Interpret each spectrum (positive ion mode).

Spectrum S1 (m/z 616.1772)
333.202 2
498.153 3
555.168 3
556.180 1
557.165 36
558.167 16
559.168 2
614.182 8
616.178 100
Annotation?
Tentative formulas, best first: C28H30N3O13+ 0.20. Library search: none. Retention 7.7 min.

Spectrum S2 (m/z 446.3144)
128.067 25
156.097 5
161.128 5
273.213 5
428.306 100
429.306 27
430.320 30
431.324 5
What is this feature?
Neutral losses: H2O to 428.306. No formula scored well. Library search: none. Retention 5.7 min.

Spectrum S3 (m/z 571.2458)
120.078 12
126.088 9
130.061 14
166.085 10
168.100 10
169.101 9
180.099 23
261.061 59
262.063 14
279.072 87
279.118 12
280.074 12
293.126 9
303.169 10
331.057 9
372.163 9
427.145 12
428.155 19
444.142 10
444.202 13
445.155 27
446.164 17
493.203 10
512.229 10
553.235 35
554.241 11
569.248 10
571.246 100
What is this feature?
Neutral losses: H2O to 553.235. Tentative formulas, best first: C26H39N2O12+ 0.09. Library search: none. Retention 5.8 min.

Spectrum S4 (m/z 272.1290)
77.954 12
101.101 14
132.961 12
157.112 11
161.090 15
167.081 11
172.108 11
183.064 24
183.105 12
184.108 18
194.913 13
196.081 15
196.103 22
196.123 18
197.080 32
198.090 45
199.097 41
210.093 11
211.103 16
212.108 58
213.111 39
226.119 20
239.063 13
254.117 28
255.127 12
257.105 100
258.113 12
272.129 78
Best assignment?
C16H18NO3+; most likely C16H17NO3 as [M+H]+. No structure assigned. Retention 5.9 min.

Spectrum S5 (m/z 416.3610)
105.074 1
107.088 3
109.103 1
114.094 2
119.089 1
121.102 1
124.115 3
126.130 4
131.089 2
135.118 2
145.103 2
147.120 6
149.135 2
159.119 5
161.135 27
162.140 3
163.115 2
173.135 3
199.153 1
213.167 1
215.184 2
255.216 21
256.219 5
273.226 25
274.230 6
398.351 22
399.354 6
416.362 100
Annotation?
Neutral losses: H2O to 398.351. Low-mass fragments fit 135.118 C10H15+, 109.103 C8H13+. No formula scored well. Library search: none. Retention 6.7 min.

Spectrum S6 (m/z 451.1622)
123.114 18
143.088 17
161.128 16 C7H17N2O2+
162.098 17
175.112 19 C12H15O+
176.032 78 C9H6NO3+
208.060 49 C10H10NO4+
216.059 31 C13H11ClN+
240.102 26 C15H14NO2+
242.030 20
244.050 34 C14H11ClNO+
246.027 17
253.195 24 C19H25+
260.044 50
270.030 32
271.203 21
272.034 19
274.066 18
288.040 100 C15H11ClNO3+
289.043 29
290.040 36 C11H13ClNO6+
316.073 27 C17H15ClNO3+
317.077 17
318.062 19
334.085 56 C17H17ClNO4+
336.080 32 C20H15ClNO2+
419.135 92 C21H24ClN2O5+ loss of CH4O
420.133 35
Identity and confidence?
Best ion formula, uncertain: C22H28ClN2O6+. (p = 0.56). Retention 7.5 min.
Candidates for C22H27ClN2O6 [M+H]+, with the chance of each: N-acetylamlodipine, CCOC(=O)C1=C(COCCNC(C)=O)NC(C)=C(C(=O)OC)C1c1ccccc1Cl (0.12); CCOC(=O)C1=C(COCCCNC=O)NC(C)=C(C(=O)OC)C1c1ccccc1Cl (in silico) (0.05); CCOC(=O)C1C(COCCNC(C)=O)=NC(C)=C(C(=O)OC)C1c1ccccc1Cl (in silico) (0.03); CCOC(=O)C1=C(COCCNC(C)=O)NC(C)=C(C(=O)OC)C1c1ccc(Cl)cc1 (in silico) (0.03); not listed (0.77)

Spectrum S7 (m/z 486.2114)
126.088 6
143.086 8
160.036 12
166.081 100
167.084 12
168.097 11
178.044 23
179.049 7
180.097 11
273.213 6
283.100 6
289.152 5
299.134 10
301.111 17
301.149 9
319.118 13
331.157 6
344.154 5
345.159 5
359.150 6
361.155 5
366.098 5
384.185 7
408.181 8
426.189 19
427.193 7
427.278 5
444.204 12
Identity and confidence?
Neutral losses: C2H2O to 444.204, C2H4O2 to 426.189. No formula scored well. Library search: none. Retention 5.7 min.

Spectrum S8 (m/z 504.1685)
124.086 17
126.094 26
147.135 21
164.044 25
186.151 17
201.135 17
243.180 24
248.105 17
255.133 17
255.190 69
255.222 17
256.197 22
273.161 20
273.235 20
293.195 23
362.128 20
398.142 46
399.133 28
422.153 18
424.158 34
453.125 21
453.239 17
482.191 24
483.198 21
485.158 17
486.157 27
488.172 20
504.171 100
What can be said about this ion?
Neutral losses: H2O to 486.157. No formula scored well. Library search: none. Retention 6.8 min.

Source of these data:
Source: Homo sapiens
Acquired on: maXis
Study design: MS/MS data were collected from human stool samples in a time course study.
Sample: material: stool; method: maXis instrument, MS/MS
Project: Human Stool Study from Human Stool
